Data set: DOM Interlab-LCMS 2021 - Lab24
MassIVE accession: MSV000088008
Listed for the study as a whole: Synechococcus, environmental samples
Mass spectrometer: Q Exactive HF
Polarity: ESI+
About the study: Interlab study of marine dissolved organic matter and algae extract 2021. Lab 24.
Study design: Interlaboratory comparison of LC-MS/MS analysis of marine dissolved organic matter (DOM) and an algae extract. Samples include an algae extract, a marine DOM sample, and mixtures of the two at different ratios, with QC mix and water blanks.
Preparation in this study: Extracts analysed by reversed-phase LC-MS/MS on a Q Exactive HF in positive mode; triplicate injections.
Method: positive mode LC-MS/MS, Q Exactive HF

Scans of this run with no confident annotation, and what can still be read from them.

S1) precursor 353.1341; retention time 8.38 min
Tall, above 50% of base peak: 353.1346 [C16H21N2O7+ (precursor)]
Medium, 10-50%: 175.0757 [C11H11O2+ (loss of C5H10N2O5)], 189.0913 [C12H13O2+ (loss of C4H8N2O5)], 201.0915 [C13H13O2+ (loss of C3H8N2O5)], 205.0863 [C12H13O3+ (loss of C4H8N2O4)], 215.0704 [C13H11O3+ (loss of C3H10N2O4)], 215.1066 [C14H15O2+ (loss of C2H6N2O5)], 229.0865 [C14H13O3+ (loss of C2H8N2O4)], 233.1175 [C14H17O3+ (loss of C2H4N2O4)], 243.1012 [C15H15O3+ (loss of CH6N2O4)], 245.1166 [C15H17O3+ (loss of CH4N2O4)], 247.0966 [C14H15O4+ (loss of C2H6N2O3)], 261.0755 [C14H13O5+ (loss of C2H8N2O2)], 261.1113 [C15H17O4+ (loss of CH4N2O3)], 271.0958, 289.1053, 307.0782, 307.1176, 308.1132 [C15H18NO6+ (loss of CH3NO)], 317.1028, 321.1092 [C15H17N2O6+ (loss of CH4O)], 321.1432, 335.0762, 335.1121, 335.1243 [C16H19N2O6+ (loss of H2O)], 335.1620, 336.1074 [C16H18NO7+ (loss of NH3)]
Short, below 10%: 173.0960 [C12H13O+ (loss of C4H8N2O6)]
-> Ion formula probably C16H21N2O7+. A better scan would help confirm this.

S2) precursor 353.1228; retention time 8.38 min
Tall, above 50% of base peak: 289.1055, 335.1124 [C17H19O7+ (loss of H2O)], 335.1242, 335.1620
Medium, 10-50%: 173.0964 [C12H13O+ (loss of C5H8O7)], 189.0914 [C12H13O2+ (loss of C5H8O6)], 201.0911 [C13H13O2+ (loss of C4H8O6)], 205.0864 [C12H13O3+ (loss of C5H8O5)], 215.1070 [C14H15O2+ (loss of C3H6O6)], 217.0861 [C13H13O3+ (loss of C4H8O5)], 219.1019 [C13H15O3+ (loss of C4H6O5)], 227.1068 [C15H15O2+ (loss of C2H6O6)], 229.0862 [C14H13O3+ (loss of C3H8O5)], 243.1020 [C15H15O3+ (loss of C2H6O5)], 245.1169 [C15H17O3+ (loss of C2H4O5)], 247.0966 [C14H15O4+ (loss of C3H6O4)], 261.1115 [C15H17O4+ (loss of C2H4O4)], 271.0963 [C16H15O4+ (loss of CH6O4)], 289.0701 [C15H13O6+ (loss of C2H8O2)], 307.0790, 307.1179 [C16H19O6+ (loss of CH2O2)], 307.1323, 317.0991, 317.1392, 321.1096, 321.1451, 335.0759, 336.1080
-> Ion C17H21O8+, likely [M+H]+ of C17H20O8; structure open.

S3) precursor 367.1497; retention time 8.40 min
Tall, above 50% of base peak: 367.1501 [C17H23N2O7+ (precursor)]
Medium, 10-50%: 189.0912 [C12H13O2+ (loss of C5H10N2O5)], 201.0911 [C13H13O2+ (loss of C4H10N2O5)], 215.1065 [C14H15O2+ (loss of C3H8N2O5)], 229.0864 [C14H13O3+ (loss of C3H10N2O4)], 231.1024 [C14H15O3+ (loss of C3H8N2O4)], 243.1019 [C15H15O3+ (loss of C2H8N2O4)], 257.1167 [C16H17O3+ (loss of CH6N2O4)], 259.0965 [C15H15O4+ (loss of C2H8N2O3)], 275.0897, 275.1281 [C16H19O4+ (loss of CH4N2O3)], 285.0759 [C16H13O5+ (loss of CH10N2O2)], 285.1119, 303.0853, 303.1208, 307.1289 [C15H19N2O5+ (loss of C2H4O2)], 317.1133 [C16H17N2O5+ (loss of CH6O2)], 321.0949, 321.1335, 331.0793, 331.1142, 335.1246 [C16H19N2O6+ (loss of CH4O)], 349.0908, 349.1026, 349.1391 [C17H21N2O6+ (loss of H2O)]
Short, below 10%: 213.0912 [C14H13O2+ (loss of C3H10N2O5)], 217.0860 [C13H13O3+ (loss of C4H10N2O4)], 257.0808 [C15H13O4+ (loss of C2H10N2O3)]
-> Ion formula probably C17H23N2O7+. This spectrum alone may not be enough to confirm it.

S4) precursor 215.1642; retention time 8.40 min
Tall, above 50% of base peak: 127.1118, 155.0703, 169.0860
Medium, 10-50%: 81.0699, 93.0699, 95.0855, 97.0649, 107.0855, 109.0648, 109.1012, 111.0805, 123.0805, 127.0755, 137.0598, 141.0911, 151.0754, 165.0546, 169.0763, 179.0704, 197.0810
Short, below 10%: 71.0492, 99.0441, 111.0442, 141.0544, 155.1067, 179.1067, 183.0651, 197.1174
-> Ion C12H23O3+, likely [M+H]+ of C12H22O3; structure open.

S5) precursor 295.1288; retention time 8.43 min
Tall, above 50% of base peak: 295.1297 [C14H19N2O5+ (precursor)]
Medium, 10-50%: 196.0970 [C10H14NO3+ (loss of C4H5NO2)], 221.0918 [C11H13N2O3+ (loss of C3H6O2)], 250.1440, 277.1196, 278.1387
Short, below 10%: 72.0809 [C4H10N+], 120.0807 [C8H10N+ (loss of C6H9NO5)], 136.0759 [C8H10NO+ (loss of C6H9NO4)], 138.0915 [C8H12NO+ (loss of C6H7NO4)], 161.0964 [C11H13O+ (loss of C3H6N2O4)], 177.1022 [C10H13N2O+ (loss of C4H6O4)], 179.0706 [C10H11O3+ (loss of C4H8N2O2)], 189.0913 [C12H13O2+ (loss of C2H6N2O3)], 203.1075 [C13H15O2+ (loss of CH4N2O3)], 231.1020, 233.1288 [C13H17N2O2+ (loss of CH2O3)], 235.0601 [C12H11O5+ (loss of C2H8N2)], 235.1082 [C12H15N2O3+ (loss of C2H4O2)], 249.0760 [C13H13O5+ (loss of CH6N2)], 249.1111, 249.1246, 250.1080 [C13H16NO4+ (loss of CH3NO)], 251.1391 [C13H19N2O3+ (loss of CO2)], 263.1023 [C13H15N2O4+ (loss of CH4O)], 277.0690, 277.1558, 278.1025 [C14H16NO5+ (loss of NH3)]
-> Ion formula C14H19N2O5+; adduct and structure open.

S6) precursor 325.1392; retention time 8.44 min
Tall, above 50% of base peak: 325.1410 [C15H21N2O6+ (precursor)]
Medium, 10-50%: 261.0756 [C14H13O5+ (loss of CH8N2O)], 261.1110, 262.1075 [C14H16NO4+ (loss of CH5NO2)], 279.0855 [C14H15O6+ (loss of CH6N2)], 279.1373, 293.1128 [C14H17N2O5+ (loss of CH4O)], 307.0829, 307.1334, 308.1126 [C15H18NO6+ (loss of NH3)]
Short, below 10%: 161.0960 [C11H13O+ (loss of C4H8N2O5)], 175.0755 [C11H11O2+ (loss of C4H10N2O4)], 177.0910 [C11H13O2+ (loss of C4H8N2O4)], 187.0754 [C12H11O2+ (loss of C3H10N2O4)], 189.0912 [C12H13O2+ (loss of C3H8N2O4)], 191.1068 [C12H15O2+ (loss of C3H6N2O4)], 205.0872, 215.1066 [C14H15O2+ (loss of CH6N2O4)], 217.0864 [C13H13O3+ (loss of C2H8N2O3)], 219.0658 [C12H11O4+ (loss of C3H10N2O2)], 219.1019 [C13H15O3+ (loss of C2H6N2O3)], 233.0812 [C13H13O4+ (loss of C2H8N2O2)], 233.1168 [C14H17O3+ (loss of CH4N2O3)], 243.1015, 265.1190 [C13H17N2O4+ (loss of C2H4O2)], 280.1176 [C14H18NO5+ (loss of CH3NO)], 289.1080, 307.1165
-> Ion formula C15H21N2O6+; adduct and structure open.

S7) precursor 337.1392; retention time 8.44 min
Tall, above 50% of base peak: 337.1393 [C16H21N2O6+ (precursor)]
Medium, 10-50%: 305.1135 [C15H17N2O5+ (loss of CH4O)], 319.1288 [C16H19N2O5+ (loss of H2O)]
Short, below 10%: 173.0958 [C12H13O+ (loss of C4H8N2O5)], 185.0963 [C13H13O+ (loss of C3H8N2O5)], 189.0910 [C12H13O2+ (loss of C4H8N2O4)], 201.0909 [C13H13O2+ (loss of C3H8N2O4)], 203.1063 [C13H15O2+ (loss of C3H6N2O4)], 217.0860 [C13H13O3+ (loss of C3H8N2O3)], 227.1070 [C15H15O2+ (loss of CH6N2O4)], 231.0651 [C13H11O4+ (loss of C3H10N2O2)], 231.1009 [C14H15O3+ (loss of C2H6N2O3)], 245.0807 [C14H13O4+ (loss of C2H8N2O2)], 245.1172 [C15H17O3+ (loss of CH4N2O3)], 255.1007, 273.0744, 273.1105, 277.1204, 287.1025 [C15H15N2O4+ (loss of CH6O2)], 291.0834, 291.1215, 291.1344 [C15H19N2O4+ (loss of CH2O2)], 292.1177 [C15H18NO5+ (loss of CH3NO)], 301.1068, 305.1494, 319.0811, 319.1672, 320.1121 [C16H18NO6+ (loss of NH3)]
-> Ion formula C16H21N2O6+; adduct and structure open. A better scan would help confirm this.

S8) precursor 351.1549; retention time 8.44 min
Tall, above 50% of base peak: 351.1556 [C17H23N2O6+ (precursor)]
Medium, 10-50%: 319.1287 [C16H19N2O5+ (loss of CH4O)], 333.1086, 333.1472
Short, below 10%: 173.0963 [C12H13O+ (loss of C5H10N2O5)], 189.0911 [C12H13O2+ (loss of C5H10N2O4)], 199.1120 [C14H15O+ (loss of C3H8N2O5)], 201.0911 [C13H13O2+ (loss of C4H10N2O4)], 202.0864 [C12H12NO2+ (loss of C5H11NO4)], 213.0915 [C14H13O2+ (loss of C3H10N2O4)], 217.0860 [C13H13O3+ (loss of C4H10N2O3)], 231.1015 [C14H15O3+ (loss of C3H8N2O3)], 241.0861 [C15H13O3+ (loss of C2H10N2O3)], 243.1014 [C15H15O3+ (loss of C2H8N2O3)], 245.0804 [C14H13O4+ (loss of C3H10N2O2)], 259.0952, 269.1175, 273.0760 [C15H13O5+ (loss of C2H10N2O)], 275.1390 [C15H19N2O3+ (loss of C2H4O3)], 277.1191 [C14H17N2O4+ (loss of C3H6O2)], 287.0890, 287.1261, 301.1181 [C16H17N2O4+ (loss of CH6O2)], 305.1019 [C16H17O6+ (loss of CH6N2)], 305.1163, 315.1232, 333.0960, 334.1274
-> Ion formula C17H23N2O6+; adduct and structure open.

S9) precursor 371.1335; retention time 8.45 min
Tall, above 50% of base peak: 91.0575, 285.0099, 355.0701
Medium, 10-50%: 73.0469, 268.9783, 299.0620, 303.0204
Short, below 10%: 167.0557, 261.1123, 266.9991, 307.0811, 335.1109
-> Likely siloxane background ion.

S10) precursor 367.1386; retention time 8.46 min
Tall, above 50% of base peak: 303.1202, 321.0952, 349.1389
Medium, 10-50%: 164.0707, 187.0754 [C12H11O2+ (loss of C6H12O6)], 201.0913 [C13H13O2+ (loss of C5H10O6)], 203.1068 [C13H15O2+ (loss of C5H8O6)], 215.0703 [C13H11O3+ (loss of C5H12O5)], 215.1070 [C14H15O2+ (loss of C4H8O6)], 217.0860 [C13H13O3+ (loss of C5H10O5)], 229.0860 [C14H13O3+ (loss of C4H10O5)], 231.1018 [C14H15O3+ (loss of C4H8O5)], 241.0859 [C15H13O3+ (loss of C3H10O5)], 243.1017 [C15H15O3+ (loss of C3H8O5)], 247.0962 [C14H15O4+ (loss of C4H8O4)], 257.0809 [C15H13O4+ (loss of C3H10O4)], 257.1169 [C16H17O3+ (loss of C2H6O5)], 259.0967 [C15H15O4+ (loss of C3H8O4)], 271.0959 [C16H15O4+ (loss of C2H8O4)], 275.0898, 275.1269, 285.1116 [C17H17O4+ (loss of CH6O4)], 289.1064 [C16H17O5+ (loss of C2H6O3)], 303.0845, 331.0807, 331.1146, 335.1250, 349.0917
-> Ion C18H23O8+, likely [M+H]+ of C18H22O8; structure open. A better scan would help confirm this.

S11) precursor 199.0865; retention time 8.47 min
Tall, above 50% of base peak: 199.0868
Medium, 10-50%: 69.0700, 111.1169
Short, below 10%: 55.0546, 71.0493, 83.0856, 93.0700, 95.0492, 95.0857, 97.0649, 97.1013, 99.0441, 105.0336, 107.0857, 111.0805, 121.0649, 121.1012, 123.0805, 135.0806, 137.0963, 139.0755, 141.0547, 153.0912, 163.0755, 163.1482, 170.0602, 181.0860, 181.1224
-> Ion C12H11N2O+, likely [M+H]+ of C12H10N2O; structure open.

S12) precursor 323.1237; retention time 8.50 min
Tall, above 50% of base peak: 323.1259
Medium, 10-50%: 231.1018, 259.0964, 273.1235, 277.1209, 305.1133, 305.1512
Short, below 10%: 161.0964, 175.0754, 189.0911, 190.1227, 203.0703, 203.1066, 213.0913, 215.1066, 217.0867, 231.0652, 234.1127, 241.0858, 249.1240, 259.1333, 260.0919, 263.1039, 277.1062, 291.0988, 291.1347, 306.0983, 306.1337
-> Losses from the precursor: NH3 to 306.0983, H2O to 305.1133, CH4O to 291.0988, C2H4O2 to 263.1039.

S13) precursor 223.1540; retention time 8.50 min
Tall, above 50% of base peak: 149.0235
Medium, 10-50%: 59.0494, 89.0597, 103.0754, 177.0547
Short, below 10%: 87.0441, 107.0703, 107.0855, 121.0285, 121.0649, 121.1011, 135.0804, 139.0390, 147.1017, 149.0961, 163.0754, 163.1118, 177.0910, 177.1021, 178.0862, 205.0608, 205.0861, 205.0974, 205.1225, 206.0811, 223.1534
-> Ion formula C10H23O5+; adduct and structure open. Some main peaks are unassigned, so the spectrum may be mixed.

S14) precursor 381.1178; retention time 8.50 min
Tall, above 50% of base peak: 317.0996, 335.1135 [C17H19O7+ (loss of CH2O2)], 345.0941, 363.1176, 363.1581
Medium, 10-50%: 191.0705 [C11H11O3+ (loss of C7H10O6)], 199.1117 [C14H15O+ (loss of C4H6O8)], 201.0912 [C13H13O2+ (loss of C5H8O7)], 215.1064 [C14H15O2+ (loss of C4H6O7)], 227.1070 [C15H15O2+ (loss of C3H6O7)], 229.0867 [C14H13O3+ (loss of C4H8O6)], 243.1020 [C15H15O3+ (loss of C3H6O6)], 245.1175 [C15H17O3+ (loss of C3H4O6)], 247.0964 [C14H15O4+ (loss of C4H6O5)], 257.0812 [C15H13O4+ (loss of C3H8O5)], 257.1174 [C16H17O3+ (loss of C2H4O6)], 261.0754 [C14H13O5+ (loss of C4H8O4)], 271.0963 [C16H15O4+ (loss of C2H6O5)], 273.1123 [C16H17O4+ (loss of C2H4O5)], 275.0915 [C15H15O5+ (loss of C3H6O4)], 289.1052, 299.0913 [C17H15O5+ (loss of CH6O4)], 299.1279, 317.1393, 331.1288, 345.1344, 349.1030, 349.1394
-> Ion formula probably C18H21O9+.

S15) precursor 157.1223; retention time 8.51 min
Tall, above 50% of base peak: 69.0700 [C5H9+ (loss of C4H8O2)], 93.0699 [C7H9+ (loss of C2H8O2)], 97.0649 [C6H9O+ (loss of C3H8O)], 111.0805 [C7H11O+ (loss of C2H6O)], 139.0754
Medium, 10-50%: 55.0545 [C4H7+ (loss of C5H10O2)], 79.0543 [C6H7+ (loss of C3H10O2)], 81.0699 [C6H9+ (loss of C3H8O2)], 83.0492 [C5H7O+ (loss of C4H10O)], 83.0856 [C6H11+ (loss of C3H6O2)], 95.0855 [C7H11+ (loss of C2H6O2)], 97.1012 [C7H13+ (loss of C2H4O2)], 111.1169 [C8H15+ (loss of CH2O2)], 121.0648, 121.1012 [C9H13+ (loss of 2 H2O)], 139.1118 [C9H15O+ (loss of H2O)], 157.1224 [C9H17O2+ (precursor)]
Short, below 10%: 57.0337 [C3H5O+ (loss of C6H12O)], 57.0702 [C4H9+ (loss of C5H8O2)], 67.0543 [C5H7+ (loss of C4H10O2)], 95.0491 [C6H7O+ (loss of C3H10O)], 97.0285, 99.0440, 99.0806, 111.0440, 125.0234, 125.0598, 129.0909
-> Ion C9H17O2+, likely [M+H]+ of C9H16O2; structure open.

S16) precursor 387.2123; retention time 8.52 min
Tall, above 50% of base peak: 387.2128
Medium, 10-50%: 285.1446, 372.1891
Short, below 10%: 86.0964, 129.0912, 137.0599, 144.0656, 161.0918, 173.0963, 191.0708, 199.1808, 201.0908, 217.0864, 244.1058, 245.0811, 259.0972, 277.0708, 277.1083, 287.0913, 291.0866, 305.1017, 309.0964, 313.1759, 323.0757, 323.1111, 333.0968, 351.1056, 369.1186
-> Low-mass fragments fit 161.0918 C6H13N2O3+, 144.0656 C6H10NO3+, 137.0599 C8H9O2+, 129.0912 C7H13O2+, 86.0964 C5H12N+. Ranked ion formulas (unconfirmed): C18H31N2O7+ 0.25.

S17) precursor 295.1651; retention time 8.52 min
Tall, above 50% of base peak: 196.0969 [C10H14NO3+ (loss of C5H9NO)], 250.1440 [C14H20NO3+ (loss of CH3NO)], 295.1650 [C15H23N2O4+ (precursor)]
Medium, 10-50%: 72.0808 [C4H10N+], 136.0619, 136.0758 [C8H10NO+ (loss of C7H13NO3)], 162.0410, 179.0704 [C10H11O3+ (loss of C5H12N2O)], 189.0913 [C12H13O2+ (loss of C3H10N2O2)], 203.1070 [C13H15O2+ (loss of C2H8N2O2)], 221.0926 [C11H13N2O3+ (loss of C4H10O)], 231.1013 [C14H15O3+ (loss of CH8N2O)], 235.1082 [C12H15N2O3+ (loss of C3H8O)], 249.0755, 249.1104, 249.1241 [C13H17N2O3+ (loss of C2H6O)], 251.1390 [C13H19N2O3+ (loss of C2H4O)], 263.1018, 277.1065, 277.1198, 278.1385 [C15H20NO4+ (loss of NH3)]
Short, below 10%: 175.0756 [C11H11O2+ (loss of C4H12N2O2)], 205.1337 [C12H17N2O+ (loss of C3H6O3)], 206.1175 [C12H16NO2+ (loss of C3H7NO2)], 231.0653, 250.1075 [C13H16NO4+ (loss of C2H7N)], 277.0705, 277.1553 [C15H21N2O3+ (loss of H2O)]
-> [M+H]+ of C15H22N2O4; a weak lead is COC(=O)C(Cc1ccc(O)cc1)NC(=O)C(N)C(C)C or something close to it. Class: Carboxylic acids and derivatives.

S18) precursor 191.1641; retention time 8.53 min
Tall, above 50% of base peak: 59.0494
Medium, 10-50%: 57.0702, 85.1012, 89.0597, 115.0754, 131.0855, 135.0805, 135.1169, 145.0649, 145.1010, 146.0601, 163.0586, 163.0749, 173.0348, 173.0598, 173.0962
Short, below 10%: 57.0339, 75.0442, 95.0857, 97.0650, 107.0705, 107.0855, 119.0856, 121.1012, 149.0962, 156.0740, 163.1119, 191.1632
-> Ion C10H23O3+, likely [M+H]+ of C10H22O3; structure open.

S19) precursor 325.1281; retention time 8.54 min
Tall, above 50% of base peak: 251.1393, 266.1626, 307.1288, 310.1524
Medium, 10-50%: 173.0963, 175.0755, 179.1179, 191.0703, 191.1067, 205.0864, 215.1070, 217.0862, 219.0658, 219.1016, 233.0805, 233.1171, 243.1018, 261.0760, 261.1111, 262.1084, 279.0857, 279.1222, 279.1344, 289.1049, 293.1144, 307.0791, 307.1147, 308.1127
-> Ion C16H21O7+, likely [M+H]+ of C16H20O7; structure open.
